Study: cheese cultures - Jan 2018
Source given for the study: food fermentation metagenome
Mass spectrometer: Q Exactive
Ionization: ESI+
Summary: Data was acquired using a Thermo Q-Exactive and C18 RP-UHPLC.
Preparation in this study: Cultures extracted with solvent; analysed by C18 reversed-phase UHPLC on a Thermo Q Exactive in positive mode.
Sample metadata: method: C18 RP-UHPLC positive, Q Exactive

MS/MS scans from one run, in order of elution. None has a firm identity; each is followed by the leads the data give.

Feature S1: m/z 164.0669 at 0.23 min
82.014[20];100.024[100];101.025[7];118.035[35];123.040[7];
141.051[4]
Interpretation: Likely magnesium adduct ion: MgC6H10N3O+. Confidence 0.56.

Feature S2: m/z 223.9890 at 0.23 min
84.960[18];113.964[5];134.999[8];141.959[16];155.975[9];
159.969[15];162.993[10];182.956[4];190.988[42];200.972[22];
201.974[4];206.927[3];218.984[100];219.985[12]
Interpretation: Reads as metal adduct ion. Confidence 0.58.

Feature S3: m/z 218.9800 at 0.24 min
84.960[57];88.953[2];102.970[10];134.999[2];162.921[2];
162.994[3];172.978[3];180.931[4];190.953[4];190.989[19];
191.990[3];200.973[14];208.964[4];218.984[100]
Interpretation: Reads as inorganic or metal-containing ion. Confidence 0.80.

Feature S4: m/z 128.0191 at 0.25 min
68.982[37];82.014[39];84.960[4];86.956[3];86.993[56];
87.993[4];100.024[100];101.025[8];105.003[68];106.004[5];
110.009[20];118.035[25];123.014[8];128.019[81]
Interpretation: Likely magnesium adduct ion: MgC3H6NO3+. Confidence 0.73.

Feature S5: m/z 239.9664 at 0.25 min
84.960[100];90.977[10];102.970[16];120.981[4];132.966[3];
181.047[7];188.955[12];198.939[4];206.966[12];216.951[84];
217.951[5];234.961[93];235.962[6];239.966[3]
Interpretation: Reads as inorganic or metal-containing ion. Confidence 0.80.

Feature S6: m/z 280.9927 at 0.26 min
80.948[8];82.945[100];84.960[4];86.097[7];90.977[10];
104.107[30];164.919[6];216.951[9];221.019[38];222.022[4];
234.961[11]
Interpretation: Reads as inorganic or metal-containing ion. Confidence 0.80.

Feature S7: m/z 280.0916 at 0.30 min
80.948[3];82.945[11];86.096[16] <C5H12N+>;96.922[7];104.107[79] <C5H14NO+>;
164.930[37];186.912[5];221.019[100] <C5H11NaO6P+>;280.092[40] <C8H20NNaO6P+ precursor>
Interpretation: Tentatively Glycero-3-phosphocholine, C[N+](C)(C)CCOP(=O)([O-])OCC(O)CO (C8H20NO6P, [M+Na]+). Class: Glycerophospholipids. This scan alone may not settle the call. Confidence 0.63.
Structure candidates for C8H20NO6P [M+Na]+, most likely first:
Glycero-3-phosphocholine, C[N+](C)(C)CCOP(=O)([O-])OCC(O)CO, p=0.63
beta-glycerylphosphocholine, C[N+](C)(C)CCOP(=O)([O-])OC(CO)CO, p=0.05
not listed, p=0.32

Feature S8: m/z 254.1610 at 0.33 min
80.948[11];125.071[3];167.118[7] <C9H15N2O+>;194.129[14] <C10H16N3O+>;195.113[100] <C10H15N2O2+>;
196.116[5];237.134[6] <C11H17N4O2+>;254.161[92] <C11H20N5O2+ precursor>
Interpretation: Tentatively Verpacamide A, NC(N)=NCCCC1NC(=O)C2CCCN2C1=O or a related isomer (C11H19N5O2, [M+H]+). Class: Carboxylic acids and derivatives. Confidence 0.60.
Structure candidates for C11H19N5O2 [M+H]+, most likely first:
Verpacamide A, NC(N)=NCCCC1NC(=O)C2CCCN2C1=O, p=0.60
not listed, p=0.40

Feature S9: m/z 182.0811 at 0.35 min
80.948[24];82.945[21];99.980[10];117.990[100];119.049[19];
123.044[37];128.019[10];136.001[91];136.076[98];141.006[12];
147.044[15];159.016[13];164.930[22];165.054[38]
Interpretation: Composition C9H12NO3+; not identified further. This scan alone may not settle the call. Much of the strong signal is not assigned to this ion.

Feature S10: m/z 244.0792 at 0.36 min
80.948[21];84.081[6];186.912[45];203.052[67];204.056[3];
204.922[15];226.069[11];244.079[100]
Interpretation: C8H15NNaO6+; most likely C8H15NO6 as [M+Na]+. No structure assigned.

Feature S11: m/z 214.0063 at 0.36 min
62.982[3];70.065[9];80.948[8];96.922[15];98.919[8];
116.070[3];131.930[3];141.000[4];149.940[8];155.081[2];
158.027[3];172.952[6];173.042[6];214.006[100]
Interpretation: No confident formula. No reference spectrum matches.

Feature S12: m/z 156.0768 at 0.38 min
72.081[8] <C4H10N+>;74.097[3];83.060[3];85.076[10] <C4H9N2+>;95.060[6] <C5H7N2+>;
110.071[100] <C5H8N3+ histidine immonium>;112.076[4];128.082[5] <C5H10N3O+>;138.091[3];156.077[18] <C6H10N3O2+ precursor>
Interpretation: [M+H]+ of C6H9N3O2, probably histidine, NC(Cc1c[nH]cn1)C(=O)O. Confidence 0.88.
Structure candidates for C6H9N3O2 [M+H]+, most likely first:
histidine, NC(Cc1c[nH]cn1)C(=O)O, p=0.88
not listed, p=0.12

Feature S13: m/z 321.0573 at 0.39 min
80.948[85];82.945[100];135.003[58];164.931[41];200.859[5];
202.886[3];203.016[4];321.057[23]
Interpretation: Reads as inorganic or metal-containing ion. Confidence 0.80.

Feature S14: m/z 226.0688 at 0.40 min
62.982[2];80.948[3];84.044[2] <C4H6NO+>;84.081[2] <C5H10N+>;90.976[2];
98.919[2];104.992[3];116.070[9] <C5H10NO2+>;148.037[11] <C6H7NNaO2+>;166.916[3];
167.030[2];185.042[8] <C6H10NaO5+>;209.128[12];226.068[100] <C8H13NNaO5+ precursor>
Interpretation: Composition C8H13NNaO5+; not identified further. Another ion of the same compound would help confirm this. Confidence 0.94.

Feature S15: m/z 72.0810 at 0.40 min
55.055[100] <C4H7+>;56.050[5] <C3H6N+>;57.058[29];72.081[70] <C4H10N+ precursor>
Interpretation: Composition C4H10N+; not identified further. Possibly formed in the source. Confidence 1.00.

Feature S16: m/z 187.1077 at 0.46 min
70.065[14] <C4H8N+>;116.071[100] <C5H10NO2+>;117.074[3];187.108[10] <C8H15N2O3+ precursor>
Interpretation: [M+H]+ of C8H14N2O3; probably Alanyl-proline, CC(N)C(=O)N1CCCC1C(=O)O or a near isomer. Confidence 0.74.
Structure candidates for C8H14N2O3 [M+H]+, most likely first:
Alanyl-proline, CC(N)C(=O)N1CCCC1C(=O)O, p=0.74
not listed, p=0.26

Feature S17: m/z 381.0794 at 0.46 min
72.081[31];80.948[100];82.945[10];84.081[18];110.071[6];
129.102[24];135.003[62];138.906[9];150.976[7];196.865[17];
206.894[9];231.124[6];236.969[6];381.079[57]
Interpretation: Small ions: 129.102 C6H13N2O+, 110.071 C5H8N3+, 84.081 C5H10N+, 72.081 C4H10N+. No confident formula. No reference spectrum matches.

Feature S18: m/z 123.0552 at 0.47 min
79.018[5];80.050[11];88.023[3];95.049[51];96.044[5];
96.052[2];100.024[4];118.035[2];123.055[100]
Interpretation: Composition C6H7N2O+; not identified further.

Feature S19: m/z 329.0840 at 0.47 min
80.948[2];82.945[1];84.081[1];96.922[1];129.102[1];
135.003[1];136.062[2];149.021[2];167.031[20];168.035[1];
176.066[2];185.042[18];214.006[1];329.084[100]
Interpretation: Mass differences fit C6H10O5 to 167.031, C6H12O6 to 149.021. Small ions: 136.062 C5H6N5+. Ranked ion formulas (unconfirmed): C10H13N6O7+ (70% of fragment height). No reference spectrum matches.

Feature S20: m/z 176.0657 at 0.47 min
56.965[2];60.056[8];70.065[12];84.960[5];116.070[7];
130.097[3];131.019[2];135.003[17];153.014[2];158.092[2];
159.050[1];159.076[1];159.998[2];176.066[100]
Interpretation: No confident formula. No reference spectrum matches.

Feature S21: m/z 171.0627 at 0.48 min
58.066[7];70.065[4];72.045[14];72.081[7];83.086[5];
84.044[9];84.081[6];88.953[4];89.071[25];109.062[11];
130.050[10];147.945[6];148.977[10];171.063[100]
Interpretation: Small ions: 130.050 C5H8NO3+, 89.071 C3H9N2O+. No confident formula. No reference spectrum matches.

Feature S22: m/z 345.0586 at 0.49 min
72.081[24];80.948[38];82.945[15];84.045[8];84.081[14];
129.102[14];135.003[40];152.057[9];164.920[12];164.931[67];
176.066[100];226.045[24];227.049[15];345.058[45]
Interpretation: Small ions: 129.102 C6H13N2O+, 84.081 C5H10N+, 84.045 C4H6NO+, 72.081 C4H10N+. No confident formula. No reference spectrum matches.

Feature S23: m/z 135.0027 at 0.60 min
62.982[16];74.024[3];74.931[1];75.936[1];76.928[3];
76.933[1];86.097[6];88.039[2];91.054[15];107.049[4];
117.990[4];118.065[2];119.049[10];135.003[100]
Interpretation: No confident formula. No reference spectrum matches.

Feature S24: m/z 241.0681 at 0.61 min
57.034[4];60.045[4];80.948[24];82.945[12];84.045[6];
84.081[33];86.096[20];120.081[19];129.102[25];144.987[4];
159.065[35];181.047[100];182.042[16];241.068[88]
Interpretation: Mass differences fit C2H4O2 to 181.047. Small ions: 159.065 C7H11O4+, 120.081 C8H10N+, 84.045 C4H6NO+. No confident formula. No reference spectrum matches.

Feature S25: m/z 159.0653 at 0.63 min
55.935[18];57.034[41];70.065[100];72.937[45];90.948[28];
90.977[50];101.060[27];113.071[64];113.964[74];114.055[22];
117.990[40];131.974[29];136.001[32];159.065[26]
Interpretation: Small ions: 114.055 C5H8NO2+, 113.071 C5H9N2O+, 101.060 C5H9O2+, 57.034 C3H5O+. No confident formula. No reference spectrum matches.

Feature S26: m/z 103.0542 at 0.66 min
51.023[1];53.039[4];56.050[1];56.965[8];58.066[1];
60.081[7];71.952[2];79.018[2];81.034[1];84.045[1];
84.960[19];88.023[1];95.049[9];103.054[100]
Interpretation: Composition C8H7+; not identified further. This scan alone may not settle the call.

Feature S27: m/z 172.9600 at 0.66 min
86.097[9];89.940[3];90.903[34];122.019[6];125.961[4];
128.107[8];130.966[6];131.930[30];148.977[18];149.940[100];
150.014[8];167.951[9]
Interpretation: Reads as inorganic or metal-containing ion. Confidence 0.80.

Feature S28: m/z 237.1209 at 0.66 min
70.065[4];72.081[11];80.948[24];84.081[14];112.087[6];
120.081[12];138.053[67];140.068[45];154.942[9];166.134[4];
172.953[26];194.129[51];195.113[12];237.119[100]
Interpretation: Small ions: 112.087 C5H10N3+, 84.081 C5H10N+, 72.081 C4H10N+, 70.065 C4H8N+. No confident formula. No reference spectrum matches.

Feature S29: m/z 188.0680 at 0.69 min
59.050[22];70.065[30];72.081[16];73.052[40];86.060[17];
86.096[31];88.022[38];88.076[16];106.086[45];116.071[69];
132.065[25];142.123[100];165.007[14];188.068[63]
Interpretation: Composition C9H11NNaO2+; not identified further. Another ion of the same compound would help confirm this.
